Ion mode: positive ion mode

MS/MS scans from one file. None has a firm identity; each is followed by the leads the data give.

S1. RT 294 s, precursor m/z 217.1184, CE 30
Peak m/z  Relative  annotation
217.118  100  C9H17N2O4+ (precursor)
109.076  68  C6H9N2+
199.108  57  C9H15N2O3+ (loss of H2O)
158.081  44  C7H12NO3+ (loss of C2H5NO)
70.065  36  C4H8N+
116.071  26  C5H10NO2+
80.948  21
181.097  15  C9H13N2O2+ (loss of 2 H2O)
200.103  15
115.087  15  C5H11N2O+
84.081  12  C5H10N+
175.119  12
188.107  11
112.076  11  C6H10NO+
Call: Likely formula C9H16N2O4 ([M+H]+, ion C9H17N2O4+). Confidence 0.83.

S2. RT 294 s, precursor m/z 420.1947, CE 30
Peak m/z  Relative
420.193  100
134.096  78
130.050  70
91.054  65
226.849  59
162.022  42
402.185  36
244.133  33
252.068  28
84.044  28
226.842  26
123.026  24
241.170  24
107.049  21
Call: Ranked ion formulas (unconfirmed): C21H30N3O4S+ (82% of fragment height); C15H31N3NaO9+ (66% of fragment height). Top candidate: [M+H]+ of C21H29N3O4S. If C21H30N3O4S+: main product ions: 402.185 C21H28N3O3S+, 252.068 C12H14NO3S+, 244.133 C15H18NO2+, 241.170 C16H21N2+, 162.022 C5H8NO3S+, 134.096 C9H12N+, 130.050 C5H8NO3+, 123.026 C7H7S+, 107.049 C7H7O+, 91.054 C7H7+, 84.044 C4H6NO+. Mass differences fit H2O to 402.185.

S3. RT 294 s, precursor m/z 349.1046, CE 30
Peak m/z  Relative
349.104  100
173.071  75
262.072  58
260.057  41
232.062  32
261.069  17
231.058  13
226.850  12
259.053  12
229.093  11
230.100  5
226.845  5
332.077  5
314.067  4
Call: Ranked ion formulas (unconfirmed): C17H21N2O2S2+ (70% of fragment height).

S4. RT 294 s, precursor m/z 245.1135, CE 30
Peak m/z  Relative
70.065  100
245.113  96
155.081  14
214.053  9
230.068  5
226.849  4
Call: Ranked ion formulas (unconfirmed): C10H17N2O5+ (51% of fragment height). Top candidate: [M+H]+ of C10H16N2O5. If C10H17N2O5+: peaks explained: 155.081 C7H11N2O2+, 70.065 C4H8N+.

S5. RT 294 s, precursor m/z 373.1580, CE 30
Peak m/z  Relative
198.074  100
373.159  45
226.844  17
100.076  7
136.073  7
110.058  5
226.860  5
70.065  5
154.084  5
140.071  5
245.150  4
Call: Ranked ion formulas (unconfirmed): C14H26N2NaO8+ (74% of fragment height). Small ions: 100.076 C5H10NO+, 70.065 C4H8N+.

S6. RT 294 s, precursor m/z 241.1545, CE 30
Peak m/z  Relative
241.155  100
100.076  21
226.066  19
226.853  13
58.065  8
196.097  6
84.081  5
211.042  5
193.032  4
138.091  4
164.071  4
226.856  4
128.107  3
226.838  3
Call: Best ion formula, uncertain: C12H21N2O3+.

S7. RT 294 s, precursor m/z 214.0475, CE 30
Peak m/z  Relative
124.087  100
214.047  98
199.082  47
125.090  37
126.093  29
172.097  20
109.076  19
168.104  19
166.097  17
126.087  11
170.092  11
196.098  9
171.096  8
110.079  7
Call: Best ion formula, uncertain: C7H13KNO4+. This ion alone may not settle the call.

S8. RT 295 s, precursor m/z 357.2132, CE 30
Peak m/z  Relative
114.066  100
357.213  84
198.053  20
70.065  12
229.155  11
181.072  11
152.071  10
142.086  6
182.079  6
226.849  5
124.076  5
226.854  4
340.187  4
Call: Ranked ion formulas (unconfirmed): C16H29N4O5+ (84% of fragment height). Top candidate: [M+H]+ of C16H28N4O5. If C16H29N4O5+: fragment formulas: 340.187 C16H26N3O5+, 229.155 C11H21N2O3+, 181.072 C7H9N4O2+, 152.071 C8H10NO2+, 142.086 C7H12NO2+, 124.076 C7H10NO+, 114.066 C4H8N3O+, 70.065 C4H8N+.

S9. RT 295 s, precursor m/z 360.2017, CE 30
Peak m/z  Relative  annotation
360.202  100  C17H30NO7+ (precursor)
85.028  43  C4H5O2+
226.852  20
153.091  19  C9H13O2+
314.196  18  C16H28NO5+ (loss of CH2O2)
184.097  12  C9H14NO3+
125.096  10  C8H13O+
255.122  9  C13H19O5+
107.085  8  C8H11+
237.112  8
144.102  8  C7H14NO2+
Call: Likely formula C17H29NO7 ([M+H]+, ion C17H30NO7+). Class: Fatty Acyls. Confidence 0.77.

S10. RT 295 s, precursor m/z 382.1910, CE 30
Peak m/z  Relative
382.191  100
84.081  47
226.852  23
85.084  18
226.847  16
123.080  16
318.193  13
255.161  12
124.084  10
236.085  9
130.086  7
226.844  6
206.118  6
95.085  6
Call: Small ions: 130.086 C6H12NO2+, 123.080 C8H11O+, 95.085 C7H11+, 84.081 C5H10N+. Often a marker: 84.081 (lysine or pipecolate immonium); isomers are possible.

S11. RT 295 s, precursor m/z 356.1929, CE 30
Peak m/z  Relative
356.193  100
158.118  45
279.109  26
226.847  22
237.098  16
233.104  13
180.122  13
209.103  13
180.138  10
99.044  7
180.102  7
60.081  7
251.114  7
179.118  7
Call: Small ions: 158.118 C8H16NO2+, 99.044 C5H7O2+, 60.081 C3H10N+.

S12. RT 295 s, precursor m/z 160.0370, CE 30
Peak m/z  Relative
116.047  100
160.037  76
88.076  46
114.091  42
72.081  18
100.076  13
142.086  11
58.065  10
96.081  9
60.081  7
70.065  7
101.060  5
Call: Ion formula C7H7NNaO2+; adduct and structure open. This ion alone may not settle the call.

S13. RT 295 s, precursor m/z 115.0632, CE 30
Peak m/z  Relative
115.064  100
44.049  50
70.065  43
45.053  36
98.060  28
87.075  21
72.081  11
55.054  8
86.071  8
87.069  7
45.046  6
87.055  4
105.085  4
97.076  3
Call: Mass differences fit CO to 87.069. Small ions: 98.060 C5H8NO+, 87.055 C3H7N2O+, 70.065 C4H8N+, 55.054 C4H7+, 44.049 C2H6N+. Often a marker: 70.065 (proline immonium); isomers are possible.

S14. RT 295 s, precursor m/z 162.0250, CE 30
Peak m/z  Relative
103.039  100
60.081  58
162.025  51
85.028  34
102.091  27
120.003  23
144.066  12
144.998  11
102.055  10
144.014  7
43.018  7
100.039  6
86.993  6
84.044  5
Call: Mass differences fit NH3 to 144.998.

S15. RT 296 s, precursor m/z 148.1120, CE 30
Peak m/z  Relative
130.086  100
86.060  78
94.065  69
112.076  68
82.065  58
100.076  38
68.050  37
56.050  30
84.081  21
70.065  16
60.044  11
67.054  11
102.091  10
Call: Ion formula C10H14N+; adduct and structure open.

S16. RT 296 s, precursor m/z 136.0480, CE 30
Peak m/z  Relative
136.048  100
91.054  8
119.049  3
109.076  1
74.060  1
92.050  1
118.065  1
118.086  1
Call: No confident match or formula.

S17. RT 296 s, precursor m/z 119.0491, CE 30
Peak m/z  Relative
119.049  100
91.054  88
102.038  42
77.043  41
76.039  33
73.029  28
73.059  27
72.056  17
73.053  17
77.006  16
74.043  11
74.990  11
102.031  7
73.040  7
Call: Mass differences fit CO to 91.054. Small ions: 91.054 C7H7+. Often a marker: 91.054 (benzyl or tropylium); isomers are possible.

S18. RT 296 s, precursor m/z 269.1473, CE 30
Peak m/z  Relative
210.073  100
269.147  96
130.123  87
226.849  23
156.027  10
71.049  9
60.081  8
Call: Ranked ion formulas (unconfirmed): C11H22N2NaO4+ (85% of fragment height). Mass differences fit C3H9N to 210.073. Small ions: 130.123 C7H16NO+, 71.049 C4H7O+, 60.081 C3H10N+.

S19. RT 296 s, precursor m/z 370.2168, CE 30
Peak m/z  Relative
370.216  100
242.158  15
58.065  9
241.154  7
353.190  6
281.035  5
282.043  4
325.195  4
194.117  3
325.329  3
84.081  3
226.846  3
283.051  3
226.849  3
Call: Mass differences fit NH3 to 353.190, CH3NO to 325.195. Small ions: 84.081 C5H10N+, 58.065 C3H8N+. Often a marker: 84.081 (lysine or pipecolate immonium); isomers are possible.

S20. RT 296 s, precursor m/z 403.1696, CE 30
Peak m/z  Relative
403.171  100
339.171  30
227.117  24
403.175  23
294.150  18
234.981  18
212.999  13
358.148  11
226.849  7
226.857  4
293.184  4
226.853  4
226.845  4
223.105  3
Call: Mass differences fit CH3NO to 358.148, C6H12O6 to 223.105.

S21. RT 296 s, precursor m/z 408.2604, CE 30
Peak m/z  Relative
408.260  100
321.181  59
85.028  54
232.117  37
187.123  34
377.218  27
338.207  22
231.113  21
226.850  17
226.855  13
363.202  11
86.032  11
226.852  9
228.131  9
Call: Mass differences fit CH5N to 377.218, C2H7N to 363.202. Small ions: 85.028 C4H5O2+.

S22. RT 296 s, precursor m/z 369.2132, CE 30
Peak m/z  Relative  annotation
369.213  100  C17H29N4O5+ (precursor)
241.155  24  C12H21N2O3+
324.326  12
58.065  11  C3H8N+
352.187  6  C17H26N3O5+ (loss of NH3)
226.849  6
324.192  5  C16H26N3O4+ (loss of CH3NO)
84.081  4  C5H10N+
140.068  4
122.071  4  C6H8N3+
233.087  4  C7H13N4O5+
128.107  4  C7H14NO+
226.845  3
248.074  3
Call: Best ion formula, uncertain: C17H29N4O5+. Confidence 0.59.

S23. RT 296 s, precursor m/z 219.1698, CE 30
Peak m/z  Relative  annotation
144.102  100  C7H14NO2+ (loss of C3H9NO)
84.081  27  C5H10N+
176.070  21
129.102  14  C6H13N2O+ (loss of C4H10O2)
219.173  10  C10H23N2O3+ (precursor)
148.039  8
58.065  7  C3H8N+
130.086  7  C6H12NO2+ (loss of C4H11NO)
147.113  4  C6H15N2O2+ (loss of C4H8O)
Call: Best ion formula, uncertain: C10H23N2O3+. This spectrum alone may not be enough to confirm it. Confidence 0.59.

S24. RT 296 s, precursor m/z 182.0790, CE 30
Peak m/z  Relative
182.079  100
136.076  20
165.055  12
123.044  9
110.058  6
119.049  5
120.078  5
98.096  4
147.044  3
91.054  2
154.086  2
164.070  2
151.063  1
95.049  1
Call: Best ion formula, uncertain: C7H13NNaO3+. This spectrum alone may not be enough to confirm it.

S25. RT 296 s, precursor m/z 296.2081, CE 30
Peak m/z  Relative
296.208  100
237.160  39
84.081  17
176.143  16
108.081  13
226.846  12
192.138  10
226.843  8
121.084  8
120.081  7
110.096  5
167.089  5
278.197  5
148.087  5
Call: Ranked ion formulas (unconfirmed): C14H26N5O2+ (74% of fragment height). Top candidate: [M+H]+ of C14H25N5O2. If C14H26N5O2+: fragment formulas: 278.197 C14H24N5O+, 237.160 C13H21N2O2+, 192.138 C12H18NO+, 176.143 C12H18N+, 148.087 C8H10N3+, 120.081 C8H10N+, 110.096 C7H12N+, 108.081 C7H10N+, 84.081 C5H10N+. Mass differences fit H2O to 278.197.

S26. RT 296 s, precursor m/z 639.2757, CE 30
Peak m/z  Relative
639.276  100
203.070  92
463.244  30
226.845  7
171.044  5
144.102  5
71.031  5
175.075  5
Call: Ranked ion formulas (unconfirmed): C30H43N2O13+ (83% of fragment height). Mass differences fit C6H8O6 to 463.244. Small ions: 144.102 C7H14NO2+.

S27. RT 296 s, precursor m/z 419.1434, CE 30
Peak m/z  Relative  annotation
419.144  100  C18H24N2NaO8+ (precursor)
226.845  29
243.149  17  C15H19N2O+
85.029  14  C4H5O2+
243.113  8  C14H15N2O2+
355.146  7
Call: Best ion formula, uncertain: C18H24N2NaO8+. This ion alone may not settle the call. Confidence 0.74.

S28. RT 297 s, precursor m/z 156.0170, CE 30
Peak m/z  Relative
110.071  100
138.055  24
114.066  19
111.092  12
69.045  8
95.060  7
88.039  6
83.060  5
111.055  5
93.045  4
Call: No confident match or formula.

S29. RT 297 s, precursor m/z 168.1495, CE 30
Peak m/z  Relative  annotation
168.150  100  C9H18N3+ (precursor)
84.081  20  C5H10N+ (loss of C4H8N2)
109.076  11  C6H9N2+ (loss of C3H9N)
126.022  5
151.061  4
123.055  2
114.066  2
150.055  2
126.102  1  C6H12N3+ (loss of C3H6)
151.017  1
100.076  1
122.060  1
122.071  1
Call: Likely formula C9H17N3 ([M+H]+, ion C9H18N3+). Confidence 0.80.
